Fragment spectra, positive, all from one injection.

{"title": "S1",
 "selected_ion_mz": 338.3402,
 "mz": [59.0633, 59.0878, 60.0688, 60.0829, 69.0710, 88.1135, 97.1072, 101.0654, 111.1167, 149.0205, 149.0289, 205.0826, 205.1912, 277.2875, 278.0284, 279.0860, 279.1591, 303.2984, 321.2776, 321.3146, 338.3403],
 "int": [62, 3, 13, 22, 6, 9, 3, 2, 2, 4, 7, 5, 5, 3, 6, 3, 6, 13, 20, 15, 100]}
Tentative composition C22H44NO+. The call may need more than this one scan. It comes off at 11.2 min.

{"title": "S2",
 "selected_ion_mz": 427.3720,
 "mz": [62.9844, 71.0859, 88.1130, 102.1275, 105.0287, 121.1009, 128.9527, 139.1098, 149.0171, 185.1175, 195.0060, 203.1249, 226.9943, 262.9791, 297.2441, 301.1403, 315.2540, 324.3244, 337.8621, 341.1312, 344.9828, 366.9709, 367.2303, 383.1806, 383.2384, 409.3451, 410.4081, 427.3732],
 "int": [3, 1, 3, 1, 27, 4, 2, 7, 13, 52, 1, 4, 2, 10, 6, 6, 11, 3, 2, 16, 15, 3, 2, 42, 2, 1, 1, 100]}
Small ions: 121.1009 C9H13+, 88.1130 C5H14N+. No formula scored well. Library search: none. It comes off at 12.4 min.

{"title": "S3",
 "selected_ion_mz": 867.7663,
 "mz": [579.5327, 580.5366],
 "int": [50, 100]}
Ion formula C55H104NaO5+; adduct and structure open. Another ion of the same compound would help confirm this. It comes off at 11.0 min.

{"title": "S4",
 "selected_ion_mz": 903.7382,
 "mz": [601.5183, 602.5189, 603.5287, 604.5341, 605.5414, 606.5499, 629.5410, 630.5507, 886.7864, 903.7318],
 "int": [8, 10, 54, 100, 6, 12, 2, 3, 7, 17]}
Tentative composition C57H100NaO6+. Another ion of the same compound would help confirm this. It comes off at 11.2 min.

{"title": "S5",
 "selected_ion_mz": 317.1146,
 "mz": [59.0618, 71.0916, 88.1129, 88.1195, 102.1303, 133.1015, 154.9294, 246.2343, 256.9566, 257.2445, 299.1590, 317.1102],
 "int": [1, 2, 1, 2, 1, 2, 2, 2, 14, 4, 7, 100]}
Small ions: 133.1015 C10H13+, 88.1129 C5H14N+. No formula scored well. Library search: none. It comes off at 11.2 min.

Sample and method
Organism: Homo sapiens
Time: baseline
Clinical group: fatty liver disease (NAFLD)
Treatment: subcutaneous leptin
Material: serum
Method: positive mode QTOF
Title: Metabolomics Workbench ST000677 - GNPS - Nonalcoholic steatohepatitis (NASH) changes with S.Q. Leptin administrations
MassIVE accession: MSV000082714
